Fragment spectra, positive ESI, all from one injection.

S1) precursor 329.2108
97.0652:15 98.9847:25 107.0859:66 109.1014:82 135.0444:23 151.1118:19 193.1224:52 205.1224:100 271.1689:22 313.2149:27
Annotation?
Likely formula C21H28O3 ([M+H]+, ion C21H29O3+). Eluted at 72 s.
Fragment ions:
  m/z 97.0652 C6H9O+
  m/z 107.0859 C8H11+
  m/z 109.1014 C8H13+
  m/z 135.0444 C8H7O2+
  m/z 151.1118 C10H15O+
  m/z 193.1224 C12H17O2+
  m/z 205.1224 C13H17O2+
  m/z 271.1689 C18H23O2+ (loss of C3H6O)

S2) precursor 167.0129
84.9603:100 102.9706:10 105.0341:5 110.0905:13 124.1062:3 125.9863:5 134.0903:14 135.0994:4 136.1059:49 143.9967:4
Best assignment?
Likely inorganic or metal-containing ion. A better scan would help confirm this. Eluted at 68 s.

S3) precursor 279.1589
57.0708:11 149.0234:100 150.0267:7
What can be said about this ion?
Likely formula C16H22O4 ([M+H]+, ion C16H23O4+). Eluted at 52 s.
Fragment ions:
  m/z 57.0708 C4H9+
  m/z 149.0234 C8H5O3+
Possible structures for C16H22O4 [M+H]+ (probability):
  Dibutyl phthalate, CCCCOC(=O)c1ccccc1C(=O)OCCCC (30%)
  Diisobutyl phthalate, CC(C)COC(=O)c1ccccc1C(=O)OCC(C)C (11%)
  none of these (59%)

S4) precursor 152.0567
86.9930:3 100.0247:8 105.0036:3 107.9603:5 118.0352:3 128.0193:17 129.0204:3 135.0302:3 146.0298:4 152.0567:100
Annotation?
Best ion formula, uncertain: C5H6N5O+. A better scan would help confirm this. Eluted at 64 s.

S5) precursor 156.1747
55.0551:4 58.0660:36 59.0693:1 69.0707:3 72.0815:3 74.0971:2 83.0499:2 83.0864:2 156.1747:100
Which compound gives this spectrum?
Ion formula C10H22N+; adduct and structure open. A better scan would help confirm this. Eluted at 65 s.
Fragment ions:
  m/z 55.0551 C4H7+
  m/z 58.0660 C3H8N+ (loss of C7H14)
  m/z 69.0707 C5H9+ (loss of C5H13N)
  m/z 72.0815 C4H10N+ (loss of C6H12)
  m/z 74.0971 C4H12N+ (loss of C6H10)
  m/z 83.0864 C6H11+ (loss of C4H11N)
  m/z 156.1747 C10H22N+ (precursor)

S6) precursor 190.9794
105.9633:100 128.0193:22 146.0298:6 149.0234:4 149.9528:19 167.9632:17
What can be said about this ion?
Likely inorganic or metal-containing ion. Eluted at 55 s.

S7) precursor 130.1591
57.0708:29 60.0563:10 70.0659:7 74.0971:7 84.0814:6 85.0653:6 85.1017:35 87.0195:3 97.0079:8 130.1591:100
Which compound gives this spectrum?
Ion formula C8H20N+; adduct and structure open. A better scan would help confirm this. Eluted at 72 s.
Fragment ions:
  m/z 57.0708 C4H9+ (loss of C4H11N)
  m/z 74.0971 C4H12N+ (loss of C4H8)
  m/z 85.1017 C6H13+ (loss of C2H7N)
  m/z 130.1591 C8H20N+ (precursor)

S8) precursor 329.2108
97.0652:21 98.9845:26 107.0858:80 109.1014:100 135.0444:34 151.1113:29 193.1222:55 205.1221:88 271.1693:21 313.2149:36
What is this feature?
Likely formula C21H28O3 ([M+H]+, ion C21H29O3+). Eluted at 53 s.
Fragment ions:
  m/z 97.0652 C6H9O+
  m/z 107.0858 C8H11+
  m/z 109.1014 C8H13+
  m/z 135.0444 C8H7O2+
  m/z 151.1113 C10H15O+
  m/z 193.1222 C12H17O2+
  m/z 205.1221 C13H17O2+
  m/z 271.1693 C18H23O2+ (loss of C3H6O)

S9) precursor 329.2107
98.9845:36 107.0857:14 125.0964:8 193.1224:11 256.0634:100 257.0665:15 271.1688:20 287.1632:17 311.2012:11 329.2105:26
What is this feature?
Likely formula C21H28O3 ([M+H]+, ion C21H29O3+). Some main peaks are unassigned, so the spectrum may be mixed. Eluted at 70 s.

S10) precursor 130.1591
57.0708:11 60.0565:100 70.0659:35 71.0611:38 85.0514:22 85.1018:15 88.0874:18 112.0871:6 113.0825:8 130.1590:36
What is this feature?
Best ion formula, uncertain: C8H20N+. A better scan would help confirm this. Some main peaks are unassigned, so the spectrum may be mixed. Eluted at 63 s.

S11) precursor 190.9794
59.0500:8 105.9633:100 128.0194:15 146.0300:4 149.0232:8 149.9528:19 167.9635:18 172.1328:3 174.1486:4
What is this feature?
Likely inorganic or metal-containing ion. Eluted at 64 s.

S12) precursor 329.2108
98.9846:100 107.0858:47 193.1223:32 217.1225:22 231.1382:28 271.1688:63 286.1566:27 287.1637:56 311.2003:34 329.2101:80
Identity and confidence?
Likely formula C21H28O3 ([M+H]+, ion C21H29O3+). Class: Benzopyrans. Eluted at 52 s.
Fragment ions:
  m/z 107.0858 C8H11+
  m/z 193.1223 C12H17O2+
  m/z 217.1225 C14H17O2+
  m/z 231.1382 C15H19O2+ (loss of C6H10O)
  m/z 271.1688 C18H23O2+ (loss of C3H6O)
  m/z 286.1566 C18H22O3+•
  m/z 287.1637 C18H23O3+ (loss of C3H6)
  m/z 311.2003 C21H27O2+ (loss of H2O)
  m/z 329.2101 C21H29O3+ (precursor)
Possible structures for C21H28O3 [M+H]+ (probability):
  CCCCCc1cc(O)c2c(c1)OC(C)(C)C1=C2C(=O)C(C)CC1 (8%)
  CCCCCc1cc(O)c2c(c1)OC(C)(C)C1=C2CC(C)CC1=O (8%)
  none of these (84%)

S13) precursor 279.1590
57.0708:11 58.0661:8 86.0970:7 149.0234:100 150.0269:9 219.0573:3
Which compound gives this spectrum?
[M+H]+ of C16H22O4; a weak lead is Dibutyl phthalate, CCCCOC(=O)c1ccccc1C(=O)OCCCC or something close to it. Class: Benzene and substituted derivatives. Eluted at 69 s.
Fragment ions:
  m/z 57.0708 C4H9+
  m/z 149.0234 C8H5O3+
Possible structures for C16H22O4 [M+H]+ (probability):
  Dibutyl phthalate, CCCCOC(=O)c1ccccc1C(=O)OCCCC (67%)
  Diisobutyl phthalate, CC(C)COC(=O)c1ccccc1C(=O)OCC(C)C (9%)
  none of these (24%)

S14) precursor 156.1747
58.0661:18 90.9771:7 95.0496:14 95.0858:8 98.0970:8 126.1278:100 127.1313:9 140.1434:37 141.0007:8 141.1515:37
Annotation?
Ion formula C10H22N+; adduct and structure open. A better scan would help confirm this. Eluted at 66 s.
Fragment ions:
  m/z 58.0661 C3H8N+ (loss of C7H14)
  m/z 98.0970 C6H12N+ (loss of C4H10)
  m/z 126.1278 C8H16N+ (loss of C2H6)
  m/z 140.1434 C9H18N+ (loss of CH4)

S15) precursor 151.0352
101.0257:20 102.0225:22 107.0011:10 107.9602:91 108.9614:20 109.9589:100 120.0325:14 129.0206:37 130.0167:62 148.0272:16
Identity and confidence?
Likely magnesium adduct ion: MgC5H7N2O2+. A better scan would help confirm this. Eluted at 56 s.

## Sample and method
Study organism: Water
Method: in-house method, reversed-phase LC-HRMS
Material: river water passive sampler extract
